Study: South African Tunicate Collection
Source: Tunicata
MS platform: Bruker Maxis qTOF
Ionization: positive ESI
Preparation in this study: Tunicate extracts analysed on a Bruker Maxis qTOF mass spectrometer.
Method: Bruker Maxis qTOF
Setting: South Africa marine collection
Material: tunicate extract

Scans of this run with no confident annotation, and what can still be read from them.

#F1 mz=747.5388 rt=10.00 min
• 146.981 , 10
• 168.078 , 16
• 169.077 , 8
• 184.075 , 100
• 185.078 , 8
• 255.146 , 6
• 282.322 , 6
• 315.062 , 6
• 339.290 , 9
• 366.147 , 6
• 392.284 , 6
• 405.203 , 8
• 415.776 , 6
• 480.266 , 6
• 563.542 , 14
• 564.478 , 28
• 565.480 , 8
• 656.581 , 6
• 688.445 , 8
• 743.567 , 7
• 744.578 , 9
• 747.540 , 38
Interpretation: Tentatively the lipid SM 38:7;O2 (C43H75N2O6P, [M+H]+). This scan alone may not settle the call.
Fragment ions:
- m/z 168.078 C5H15NO3P+
- m/z 255.146 C9H24N2O4P+
- m/z 747.540 C43H76N2O6P+ precursor

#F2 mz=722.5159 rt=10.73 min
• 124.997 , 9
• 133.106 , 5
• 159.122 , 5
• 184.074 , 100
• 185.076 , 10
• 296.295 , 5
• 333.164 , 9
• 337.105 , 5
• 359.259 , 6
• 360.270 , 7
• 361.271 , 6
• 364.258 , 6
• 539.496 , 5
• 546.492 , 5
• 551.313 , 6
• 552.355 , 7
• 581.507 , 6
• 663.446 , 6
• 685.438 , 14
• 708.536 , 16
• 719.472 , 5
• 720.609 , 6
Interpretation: Tentatively the lipid PE O-36:6 (C41H72NO7P, [M+H]+). This scan alone may not settle the call.
Fragment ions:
- m/z 184.074 C5H15NO4P+
- m/z 296.295 C19H38NO+
- m/z 359.259 C23H35O3+
- m/z 546.492 C35H64NO3+
- m/z 551.313 C30H48O7P+
- m/z 581.507 C36H70O3P+

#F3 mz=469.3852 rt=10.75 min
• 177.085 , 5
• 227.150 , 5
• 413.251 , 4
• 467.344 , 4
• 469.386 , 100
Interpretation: Tentative composition C26H54NaO5+. This ion alone may not settle the call.

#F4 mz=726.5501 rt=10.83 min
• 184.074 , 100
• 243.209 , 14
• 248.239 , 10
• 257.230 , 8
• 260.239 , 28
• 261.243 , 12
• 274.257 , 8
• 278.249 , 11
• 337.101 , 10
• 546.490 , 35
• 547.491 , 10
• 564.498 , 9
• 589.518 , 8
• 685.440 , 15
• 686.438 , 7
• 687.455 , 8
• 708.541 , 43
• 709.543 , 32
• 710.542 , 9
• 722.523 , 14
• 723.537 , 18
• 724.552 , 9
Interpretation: Losses from the precursor: H2O to 708.541, C6H12O6 to 546.490. Ranked ion formulas (unconfirmed): C39H77NNaO9+ (score 0.54, explains 71%); C48H72NO4+ (score 0.14, explains 71%). If right, neutral C39H77NO9, [M+Na]+. Under C39H77NNaO9+: fragments: 708.541 C39H75NNaO8+, 546.490 C33H65NNaO3+, 278.249 C18H32NO+, 260.239 C18H30N+, 248.239 C17H30N+.

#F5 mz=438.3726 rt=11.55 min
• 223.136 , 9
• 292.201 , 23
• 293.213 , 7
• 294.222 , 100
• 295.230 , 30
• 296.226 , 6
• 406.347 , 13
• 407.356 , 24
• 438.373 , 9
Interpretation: Losses from the precursor: CH4O to 406.347. Ranked ion formulas (unconfirmed): C30H48NO+ (score 0.67, explains 80%). If right, neutral C30H47NO, [M+H]+. Under C30H48NO+: assigned ions: 406.347 C29H44N+, 294.222 C21H28N+.

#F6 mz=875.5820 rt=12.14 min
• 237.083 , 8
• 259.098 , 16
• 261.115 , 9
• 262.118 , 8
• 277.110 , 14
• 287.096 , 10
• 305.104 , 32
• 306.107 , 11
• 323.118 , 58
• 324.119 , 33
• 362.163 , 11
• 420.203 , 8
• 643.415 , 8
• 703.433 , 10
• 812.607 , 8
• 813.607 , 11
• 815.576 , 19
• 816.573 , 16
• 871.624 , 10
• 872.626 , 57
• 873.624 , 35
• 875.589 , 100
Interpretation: Tentative composition C48H84NaO12+.

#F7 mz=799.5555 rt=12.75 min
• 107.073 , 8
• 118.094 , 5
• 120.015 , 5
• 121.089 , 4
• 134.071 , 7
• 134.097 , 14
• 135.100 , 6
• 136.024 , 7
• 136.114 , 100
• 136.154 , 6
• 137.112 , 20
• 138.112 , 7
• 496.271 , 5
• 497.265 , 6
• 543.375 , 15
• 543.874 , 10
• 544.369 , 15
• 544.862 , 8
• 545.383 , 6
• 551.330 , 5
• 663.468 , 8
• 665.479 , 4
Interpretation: Low-mass fragments fit 136.114 C9H14N+, 134.097 C9H12N+.

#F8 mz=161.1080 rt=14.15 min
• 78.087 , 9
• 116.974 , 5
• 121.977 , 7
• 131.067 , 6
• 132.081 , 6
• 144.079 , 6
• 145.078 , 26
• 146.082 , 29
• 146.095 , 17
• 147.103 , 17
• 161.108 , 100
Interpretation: Low-mass fragments fit 132.081 C9H10N+.
